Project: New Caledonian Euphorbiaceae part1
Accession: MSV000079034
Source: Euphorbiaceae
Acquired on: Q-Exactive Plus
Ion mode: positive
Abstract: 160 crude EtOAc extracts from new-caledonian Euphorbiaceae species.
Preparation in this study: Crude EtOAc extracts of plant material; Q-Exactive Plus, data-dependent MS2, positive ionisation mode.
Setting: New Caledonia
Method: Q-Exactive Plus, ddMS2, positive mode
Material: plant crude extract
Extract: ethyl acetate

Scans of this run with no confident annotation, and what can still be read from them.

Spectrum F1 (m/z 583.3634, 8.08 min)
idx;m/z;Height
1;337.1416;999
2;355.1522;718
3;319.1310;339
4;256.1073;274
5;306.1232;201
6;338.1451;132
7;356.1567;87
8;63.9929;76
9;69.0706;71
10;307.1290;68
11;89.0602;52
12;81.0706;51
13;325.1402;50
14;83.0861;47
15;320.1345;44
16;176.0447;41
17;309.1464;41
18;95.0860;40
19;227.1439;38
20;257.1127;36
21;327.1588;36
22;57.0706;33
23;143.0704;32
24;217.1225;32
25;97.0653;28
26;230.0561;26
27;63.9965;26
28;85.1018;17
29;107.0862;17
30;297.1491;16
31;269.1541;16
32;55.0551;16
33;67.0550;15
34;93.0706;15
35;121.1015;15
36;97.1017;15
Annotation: Fragments with one fitting formula: 89.0602 C4H9O2+, 81.0706 C6H9+, 69.0706 C5H9+.

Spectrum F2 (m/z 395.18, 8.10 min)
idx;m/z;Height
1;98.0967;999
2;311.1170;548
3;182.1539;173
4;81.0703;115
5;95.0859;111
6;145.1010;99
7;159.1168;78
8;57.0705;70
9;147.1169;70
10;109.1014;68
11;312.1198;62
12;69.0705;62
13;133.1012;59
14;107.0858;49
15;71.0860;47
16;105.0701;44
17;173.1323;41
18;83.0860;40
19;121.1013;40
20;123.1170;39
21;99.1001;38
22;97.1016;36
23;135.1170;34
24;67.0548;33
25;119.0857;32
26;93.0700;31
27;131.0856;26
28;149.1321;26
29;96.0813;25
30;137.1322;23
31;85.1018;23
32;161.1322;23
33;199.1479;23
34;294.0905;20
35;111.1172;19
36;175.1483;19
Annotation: Fragments with one fitting formula: 159.1168 C12H15+, 147.1169 C11H15+, 145.1010 C11H13+, 133.1012 C10H13+, 109.1014 C8H13+, 98.0967 C6H12N+, 95.0859 C7H11+, 81.0703 C6H9+, 69.0705 C5H9+, 57.0705 C4H9+.

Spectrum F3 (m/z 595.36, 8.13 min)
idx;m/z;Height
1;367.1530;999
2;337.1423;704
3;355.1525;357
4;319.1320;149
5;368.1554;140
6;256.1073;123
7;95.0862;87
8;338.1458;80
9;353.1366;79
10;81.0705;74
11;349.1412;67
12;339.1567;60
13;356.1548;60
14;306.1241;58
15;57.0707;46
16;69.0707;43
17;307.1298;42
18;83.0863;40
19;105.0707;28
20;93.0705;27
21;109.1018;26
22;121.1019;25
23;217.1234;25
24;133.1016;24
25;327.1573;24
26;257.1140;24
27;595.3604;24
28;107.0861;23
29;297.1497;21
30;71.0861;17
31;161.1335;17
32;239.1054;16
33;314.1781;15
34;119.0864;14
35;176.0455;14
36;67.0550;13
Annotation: Fragments with one fitting formula: 95.0862 C7H11+, 81.0705 C6H9+.

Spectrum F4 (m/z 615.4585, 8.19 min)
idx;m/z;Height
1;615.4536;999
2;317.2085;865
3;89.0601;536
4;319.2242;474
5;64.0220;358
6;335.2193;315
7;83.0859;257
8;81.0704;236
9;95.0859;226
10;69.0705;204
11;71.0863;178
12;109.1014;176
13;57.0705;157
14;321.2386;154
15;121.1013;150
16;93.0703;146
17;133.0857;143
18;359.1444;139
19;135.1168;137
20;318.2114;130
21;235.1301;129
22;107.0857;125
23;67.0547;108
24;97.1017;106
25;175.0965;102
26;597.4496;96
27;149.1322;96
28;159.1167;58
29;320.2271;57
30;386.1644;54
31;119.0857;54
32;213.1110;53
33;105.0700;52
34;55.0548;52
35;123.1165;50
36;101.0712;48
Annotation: Fragments with one fitting formula: 159.1167 C12H15+, 149.1322 C11H17+, 135.1168 C10H15+, 123.1165 C9H15+, 119.0857 C9H11+, 109.1014 C8H13+, 107.0857 C8H11+, 105.0700 C8H9+, 101.0712 C4H9N2O+, 97.1017 C7H13+, 95.0859 C7H11+, 93.0703 C7H9+, 89.0601 C4H9O2+, 83.0859 C6H11+, 81.0704 C6H9+, 71.0863 C5H11+, 69.0705 C5H9+, 67.0547 C5H7+, 57.0705 C4H9+, 55.0548 C4H7+.

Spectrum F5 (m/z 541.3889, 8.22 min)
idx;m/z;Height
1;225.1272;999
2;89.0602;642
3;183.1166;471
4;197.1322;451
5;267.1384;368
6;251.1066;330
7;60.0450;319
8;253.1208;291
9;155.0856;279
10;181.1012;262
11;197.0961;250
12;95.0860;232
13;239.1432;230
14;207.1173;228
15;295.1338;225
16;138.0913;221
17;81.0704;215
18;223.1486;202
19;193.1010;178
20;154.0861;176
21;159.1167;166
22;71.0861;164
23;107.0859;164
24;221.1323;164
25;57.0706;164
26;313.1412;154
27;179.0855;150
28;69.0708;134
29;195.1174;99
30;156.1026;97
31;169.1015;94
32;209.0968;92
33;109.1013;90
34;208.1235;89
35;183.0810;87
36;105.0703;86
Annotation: Fragments with one fitting formula: 169.1015 C13H13+, 159.1167 C12H15+, 156.1026 C8H14NO2+, 155.0856 C12H11+, 109.1013 C8H13+, 107.0859 C8H11+, 105.0703 C8H9+, 95.0860 C7H11+, 89.0602 C4H9O2+, 81.0704 C6H9+, 71.0861 C5H11+, 60.0450 C2H6NO+, 57.0706 C4H9+.

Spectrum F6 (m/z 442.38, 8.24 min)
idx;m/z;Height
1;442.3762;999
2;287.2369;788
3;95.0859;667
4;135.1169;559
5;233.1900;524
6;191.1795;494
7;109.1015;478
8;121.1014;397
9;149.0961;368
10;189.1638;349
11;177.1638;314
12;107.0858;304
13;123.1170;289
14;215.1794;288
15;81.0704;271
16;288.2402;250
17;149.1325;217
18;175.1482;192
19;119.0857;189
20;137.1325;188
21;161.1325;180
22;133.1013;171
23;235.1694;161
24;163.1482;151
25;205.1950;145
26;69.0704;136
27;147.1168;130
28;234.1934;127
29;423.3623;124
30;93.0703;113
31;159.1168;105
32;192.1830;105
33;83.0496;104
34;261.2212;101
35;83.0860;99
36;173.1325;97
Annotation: Fragments with one fitting formula: 173.1325 C13H17+, 163.1482 C12H19+, 161.1325 C12H17+, 159.1168 C12H15+, 149.1325 C11H17+, 147.1168 C11H15+, 137.1325 C10H17+, 135.1169 C10H15+, 133.1013 C10H13+, 123.1170 C9H15+, 119.0857 C9H11+, 109.1015 C8H13+, 107.0858 C8H11+, 95.0859 C7H11+, 93.0703 C7H9+, 83.0860 C6H11+, 83.0496 C5H7O+, 81.0704 C6H9+, 69.0704 C5H9+.

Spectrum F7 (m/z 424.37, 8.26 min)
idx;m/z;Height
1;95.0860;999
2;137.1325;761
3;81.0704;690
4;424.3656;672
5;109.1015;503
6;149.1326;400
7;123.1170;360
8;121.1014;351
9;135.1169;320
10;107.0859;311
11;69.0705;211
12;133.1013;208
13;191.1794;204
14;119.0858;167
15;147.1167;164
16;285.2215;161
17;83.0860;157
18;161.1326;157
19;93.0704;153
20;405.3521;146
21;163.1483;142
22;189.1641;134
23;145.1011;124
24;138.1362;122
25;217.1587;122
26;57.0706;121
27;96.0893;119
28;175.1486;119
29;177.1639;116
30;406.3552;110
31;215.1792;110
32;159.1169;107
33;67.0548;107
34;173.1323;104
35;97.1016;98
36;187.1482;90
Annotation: Fragments with one fitting formula: 173.1323 C13H17+, 163.1483 C12H19+, 161.1326 C12H17+, 159.1169 C12H15+, 149.1326 C11H17+, 147.1167 C11H15+, 145.1011 C11H13+, 137.1325 C10H17+, 135.1169 C10H15+, 133.1013 C10H13+, 123.1170 C9H15+, 119.0858 C9H11+, 109.1015 C8H13+, 107.0859 C8H11+, 97.1016 C7H13+, 95.0860 C7H11+, 93.0704 C7H9+, 83.0860 C6H11+, 81.0704 C6H9+, 69.0705 C5H9+, 67.0548 C5H7+, 57.0706 C4H9+.

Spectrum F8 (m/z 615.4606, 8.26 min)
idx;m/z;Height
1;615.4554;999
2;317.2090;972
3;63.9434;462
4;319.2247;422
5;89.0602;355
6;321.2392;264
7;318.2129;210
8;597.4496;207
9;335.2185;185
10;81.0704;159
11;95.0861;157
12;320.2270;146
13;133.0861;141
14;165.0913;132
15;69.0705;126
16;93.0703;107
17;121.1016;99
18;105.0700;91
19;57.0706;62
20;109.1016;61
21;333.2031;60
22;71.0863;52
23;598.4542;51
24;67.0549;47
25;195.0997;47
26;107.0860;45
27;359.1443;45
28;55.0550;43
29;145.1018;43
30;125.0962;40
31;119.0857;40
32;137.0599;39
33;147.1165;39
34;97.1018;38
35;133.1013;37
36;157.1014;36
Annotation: Fragments with one fitting formula: 133.0861 C6H13O3+, 109.1016 C8H13+, 105.0700 C8H9+, 95.0861 C7H11+, 93.0703 C7H9+, 89.0602 C4H9O2+, 81.0704 C6H9+, 71.0863 C5H11+, 69.0705 C5H9+, 57.0706 C4H9+.

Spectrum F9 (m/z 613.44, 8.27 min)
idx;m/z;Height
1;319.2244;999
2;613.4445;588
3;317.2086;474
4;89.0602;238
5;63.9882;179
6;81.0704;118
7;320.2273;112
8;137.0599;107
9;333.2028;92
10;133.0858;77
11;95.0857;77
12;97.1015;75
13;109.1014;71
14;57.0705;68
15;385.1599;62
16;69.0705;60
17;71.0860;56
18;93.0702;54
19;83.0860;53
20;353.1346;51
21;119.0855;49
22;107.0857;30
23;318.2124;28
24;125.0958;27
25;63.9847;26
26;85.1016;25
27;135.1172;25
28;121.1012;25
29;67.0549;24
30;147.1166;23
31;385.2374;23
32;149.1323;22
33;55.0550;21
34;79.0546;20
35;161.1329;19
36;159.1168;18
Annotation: Fragments with one fitting formula: 109.1014 C8H13+, 97.1015 C7H13+, 95.0857 C7H11+, 93.0702 C7H9+, 89.0602 C4H9O2+, 83.0860 C6H11+, 81.0704 C6H9+, 71.0860 C5H11+, 69.0705 C5H9+, 57.0705 C4H9+.

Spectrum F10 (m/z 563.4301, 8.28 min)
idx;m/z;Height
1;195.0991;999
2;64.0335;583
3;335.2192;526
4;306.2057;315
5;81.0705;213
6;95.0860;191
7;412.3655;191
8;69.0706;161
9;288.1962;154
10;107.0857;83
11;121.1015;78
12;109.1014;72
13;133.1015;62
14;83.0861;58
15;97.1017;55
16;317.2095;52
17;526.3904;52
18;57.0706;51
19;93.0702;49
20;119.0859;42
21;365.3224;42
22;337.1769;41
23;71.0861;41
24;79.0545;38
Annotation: Fragments with one fitting formula: 133.1015 C10H13+, 109.1014 C8H13+, 107.0857 C8H11+, 97.1017 C7H13+, 95.0860 C7H11+, 83.0861 C6H11+, 81.0705 C6H9+, 69.0706 C5H9+, 57.0706 C4H9+.

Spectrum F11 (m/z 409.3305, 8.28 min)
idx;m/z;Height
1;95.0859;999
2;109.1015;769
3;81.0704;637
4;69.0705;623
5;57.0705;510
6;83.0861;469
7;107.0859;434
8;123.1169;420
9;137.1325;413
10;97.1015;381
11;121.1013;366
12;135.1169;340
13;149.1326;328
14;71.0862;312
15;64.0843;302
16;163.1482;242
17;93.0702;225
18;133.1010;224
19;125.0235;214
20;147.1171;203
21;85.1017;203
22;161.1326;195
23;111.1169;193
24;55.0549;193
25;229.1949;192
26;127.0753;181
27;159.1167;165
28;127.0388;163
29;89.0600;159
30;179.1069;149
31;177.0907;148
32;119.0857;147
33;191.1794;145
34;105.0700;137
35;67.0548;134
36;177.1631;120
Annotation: Fragments with one fitting formula: 163.1482 C12H19+, 161.1326 C12H17+, 159.1167 C12H15+, 149.1326 C11H17+, 147.1171 C11H15+, 137.1325 C10H17+, 135.1169 C10H15+, 133.1010 C10H13+, 125.0235 C6H5O3+, 123.1169 C9H15+, 119.0857 C9H11+, 111.1169 C8H15+, 109.1015 C8H13+, 107.0859 C8H11+, 105.0700 C8H9+, 97.1015 C7H13+, 95.0859 C7H11+, 93.0702 C7H9+, 89.0600 C4H9O2+, 85.1017 C6H13+, 83.0861 C6H11+, 81.0704 C6H9+, 71.0862 C5H11+, 69.0705 C5H9+, 67.0548 C5H7+, 57.0705 C4H9+, 55.0549 C4H7+.

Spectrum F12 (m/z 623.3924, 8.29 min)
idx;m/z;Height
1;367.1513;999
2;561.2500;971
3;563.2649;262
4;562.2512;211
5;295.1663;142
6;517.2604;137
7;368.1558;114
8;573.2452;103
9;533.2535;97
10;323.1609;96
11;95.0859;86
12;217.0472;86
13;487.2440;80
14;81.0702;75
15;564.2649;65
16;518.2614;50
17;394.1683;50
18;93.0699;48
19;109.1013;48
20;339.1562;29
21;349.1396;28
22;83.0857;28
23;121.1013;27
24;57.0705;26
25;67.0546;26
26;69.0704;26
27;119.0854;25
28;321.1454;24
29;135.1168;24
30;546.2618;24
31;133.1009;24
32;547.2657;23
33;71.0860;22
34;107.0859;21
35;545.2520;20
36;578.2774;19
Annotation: Fragments with one fitting formula: 95.0859 C7H11+, 81.0702 C6H9+.

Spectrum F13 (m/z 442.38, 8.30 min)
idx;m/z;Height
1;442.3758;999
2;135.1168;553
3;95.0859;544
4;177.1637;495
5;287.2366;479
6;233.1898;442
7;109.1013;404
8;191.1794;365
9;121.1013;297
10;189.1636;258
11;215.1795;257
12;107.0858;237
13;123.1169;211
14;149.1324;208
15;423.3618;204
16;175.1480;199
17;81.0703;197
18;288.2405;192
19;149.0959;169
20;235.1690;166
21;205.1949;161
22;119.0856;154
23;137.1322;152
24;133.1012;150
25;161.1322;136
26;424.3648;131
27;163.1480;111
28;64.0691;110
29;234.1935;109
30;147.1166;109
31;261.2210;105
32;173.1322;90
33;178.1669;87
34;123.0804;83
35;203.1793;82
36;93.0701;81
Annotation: Fragments with one fitting formula: 173.1322 C13H17+, 163.1480 C12H19+, 161.1322 C12H17+, 149.1324 C11H17+, 147.1166 C11H15+, 137.1322 C10H17+, 135.1168 C10H15+, 133.1012 C10H13+, 123.1169 C9H15+, 119.0856 C9H11+, 109.1013 C8H13+, 107.0858 C8H11+, 95.0859 C7H11+, 93.0701 C7H9+, 81.0703 C6H9+.

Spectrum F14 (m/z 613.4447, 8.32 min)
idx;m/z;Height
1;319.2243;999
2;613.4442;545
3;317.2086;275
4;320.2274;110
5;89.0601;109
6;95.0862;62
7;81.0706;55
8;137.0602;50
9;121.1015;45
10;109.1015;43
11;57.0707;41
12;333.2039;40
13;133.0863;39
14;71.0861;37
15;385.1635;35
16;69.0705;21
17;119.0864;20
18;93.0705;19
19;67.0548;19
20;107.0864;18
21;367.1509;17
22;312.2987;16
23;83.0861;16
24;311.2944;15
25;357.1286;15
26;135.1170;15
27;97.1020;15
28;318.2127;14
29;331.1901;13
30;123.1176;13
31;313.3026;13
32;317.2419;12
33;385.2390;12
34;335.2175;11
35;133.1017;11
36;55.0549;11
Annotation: Fragments with one fitting formula: 95.0862 C7H11+, 89.0601 C4H9O2+, 81.0706 C6H9+.

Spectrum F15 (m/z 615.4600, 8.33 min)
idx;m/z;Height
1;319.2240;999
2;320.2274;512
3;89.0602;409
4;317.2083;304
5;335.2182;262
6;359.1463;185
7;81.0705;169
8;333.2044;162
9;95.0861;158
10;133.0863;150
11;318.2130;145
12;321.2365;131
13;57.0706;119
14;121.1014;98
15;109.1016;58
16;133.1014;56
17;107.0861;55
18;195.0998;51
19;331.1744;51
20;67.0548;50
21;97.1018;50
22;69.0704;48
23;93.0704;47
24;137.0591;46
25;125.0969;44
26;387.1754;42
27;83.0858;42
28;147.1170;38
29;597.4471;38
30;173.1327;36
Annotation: Fragments with one fitting formula: 133.1014 C10H13+, 133.0863 C6H13O3+, 109.1016 C8H13+, 107.0861 C8H11+, 97.1018 C7H13+, 95.0861 C7H11+, 89.0602 C4H9O2+, 81.0705 C6H9+, 67.0548 C5H7+, 57.0706 C4H9+.

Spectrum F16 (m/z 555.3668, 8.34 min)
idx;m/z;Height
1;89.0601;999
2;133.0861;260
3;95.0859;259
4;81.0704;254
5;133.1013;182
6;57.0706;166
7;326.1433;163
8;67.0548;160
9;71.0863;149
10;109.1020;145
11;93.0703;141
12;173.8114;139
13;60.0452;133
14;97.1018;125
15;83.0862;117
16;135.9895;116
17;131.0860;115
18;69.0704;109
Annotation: Fragments with one fitting formula: 133.1013 C10H13+, 133.0861 C6H13O3+, 131.0860 C10H11+, 109.1020 C8H13+, 97.1018 C7H13+, 95.0859 C7H11+, 93.0703 C7H9+, 89.0601 C4H9O2+, 83.0862 C6H11+, 81.0704 C6H9+, 71.0863 C5H11+, 69.0704 C5H9+, 67.0548 C5H7+, 60.0452 C2H6NO+, 57.0706 C4H9+.
